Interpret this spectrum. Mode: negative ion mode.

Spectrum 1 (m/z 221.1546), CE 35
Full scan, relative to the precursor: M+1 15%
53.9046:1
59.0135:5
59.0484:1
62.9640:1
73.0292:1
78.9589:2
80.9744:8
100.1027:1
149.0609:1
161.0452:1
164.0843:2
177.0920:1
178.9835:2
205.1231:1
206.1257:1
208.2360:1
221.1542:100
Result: Composition C14H21O2-; not identified further. Eluted at 63 s.

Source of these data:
Species: Homo sapiens
MS platform: Thermo Orbitrap Fusion Lumos Tribrid
Clinical group: leukemia
Method: HILIC negative mode
Material: pre-infusion CD19 CAR-T cells
Run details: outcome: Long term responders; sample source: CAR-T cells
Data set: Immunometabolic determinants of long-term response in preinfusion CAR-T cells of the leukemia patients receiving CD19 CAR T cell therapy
